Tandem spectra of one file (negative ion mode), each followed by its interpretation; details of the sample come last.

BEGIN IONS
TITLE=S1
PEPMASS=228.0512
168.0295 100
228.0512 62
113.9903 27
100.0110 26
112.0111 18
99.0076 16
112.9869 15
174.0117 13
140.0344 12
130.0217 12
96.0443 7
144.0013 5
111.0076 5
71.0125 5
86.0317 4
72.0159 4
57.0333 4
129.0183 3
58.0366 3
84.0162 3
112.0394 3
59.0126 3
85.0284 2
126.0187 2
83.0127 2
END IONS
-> Losses from the precursor: C2H4O2 to 168.0295. Tentative formulas, best first: C9H10NO6- 0.74. If right, neutral C9H11NO6, [M-H]-. If C9H10NO6-: fragment formulas: 168.0295 C7H6NO4-, 140.0344 C6H6NO3-, 112.9869 C4HO4-, 111.0076 C5H3O3-, 99.0076 C4H3O3-, 96.0443 C5H6NO-, 71.0125 C3H3O2-. The spectrum may be mixed. Observed at 4.2 min. Collision energy 30.

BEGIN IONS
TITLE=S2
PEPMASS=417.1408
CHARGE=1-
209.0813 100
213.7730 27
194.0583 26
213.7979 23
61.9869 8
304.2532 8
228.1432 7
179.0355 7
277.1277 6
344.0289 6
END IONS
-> [M+HCOO]- of C17H24O9; probably Syringin, COc1cc(C=CCO)cc(OC)c1OC1OC(CO)C(O)C(O)C1O or a near isomer. Estimated probability 0.73. Observed at 4.2 min. Collision energy 30.
Ranked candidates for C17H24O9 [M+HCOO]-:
Syringin, COc1cc(C=CCO)cc(OC)c1OC1OC(CO)C(O)C(O)C1O: 73%
something else: 27%
Fragment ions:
209.0813 C11H13O4-
277.1277 C12H21O7-

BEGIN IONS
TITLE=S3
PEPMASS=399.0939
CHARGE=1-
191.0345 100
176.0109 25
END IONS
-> [M+HCOO]- of C16H18O9; a weak lead is Scopolin, COc1cc2ccc(=O)oc2cc1OC1OC(CO)C(O)C(O)C1O or something close to it. Estimated probability 0.57. Observed at 3.7 min. Collision energy 30.
Ranked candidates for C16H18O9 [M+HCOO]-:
Scopolin, COc1cc2ccc(=O)oc2cc1OC1OC(CO)C(O)C(O)C1O: 57%
Magnolioside, COc1cc2oc(=O)ccc2cc1OC1OC(CO)C(O)C(O)C1O: 13%
something else: 30%
Fragment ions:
191.0345 C10H7O4-

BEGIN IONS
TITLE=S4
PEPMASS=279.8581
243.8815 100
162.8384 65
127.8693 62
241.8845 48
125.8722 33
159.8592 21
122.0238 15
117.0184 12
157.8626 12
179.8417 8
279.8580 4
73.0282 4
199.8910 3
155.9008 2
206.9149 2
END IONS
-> Reads as inorganic or metal-containing ion. Estimated probability 0.80. Observed at 3.9 min. Collision energy 30.

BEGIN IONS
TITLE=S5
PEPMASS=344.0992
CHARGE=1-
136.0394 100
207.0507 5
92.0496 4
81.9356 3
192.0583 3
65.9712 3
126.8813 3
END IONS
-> Ion formula probably C14H18NO9-. Estimated probability 0.70. Observed at 3.8 min. Collision energy 30.
Ranked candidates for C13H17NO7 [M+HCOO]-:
anthraniloyl-O-glucose, Nc1ccccc1C(=O)OC1OC(CO)C(O)C(O)C1O: 22%
NC(=O)c1ccc(OC2OC(CO)C(O)C(O)C2O)cc1: 9%
p-PAPA-Glc, Nc1ccc(C(=O)OC2OC(CO)C(O)C(O)C2O)cc1: 7%
NC(=O)c1cccc(OC2OC(CO)C(O)C(O)C2O)c1: 4%
something else: 58%
Fragment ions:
92.0496 C6H6N-
136.0394 C7H6NO2-
207.0507 C7H11O7-

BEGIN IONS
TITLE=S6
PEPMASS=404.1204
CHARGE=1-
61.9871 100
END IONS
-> Ion formula probably C16H22NO11-. Another ion of the same compound would help confirm this. Estimated probability 0.62. Observed at 4.0 min. Collision energy 30.

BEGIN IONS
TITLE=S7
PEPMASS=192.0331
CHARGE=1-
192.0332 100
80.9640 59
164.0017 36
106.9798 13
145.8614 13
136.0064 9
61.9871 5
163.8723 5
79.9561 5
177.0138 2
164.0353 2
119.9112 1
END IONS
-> Reads as inorganic or metal-containing ion. Estimated probability 0.80. Observed at 3.8 min. Collision energy 30.

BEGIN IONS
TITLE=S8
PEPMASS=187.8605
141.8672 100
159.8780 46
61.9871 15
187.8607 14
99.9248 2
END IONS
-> Reads as inorganic or metal-containing ion. Estimated probability 0.80. Observed at 3.7 min. Collision energy 30.

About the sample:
Species: Arabidopsis thaliana
Mass spectrometer: Thermo Q Exactive HF hybrid Orbitrap
Method: HILIC amide, negative mode
Material: plant tissue
Data set: Arabidopsis Nit1 knockout metabolomics
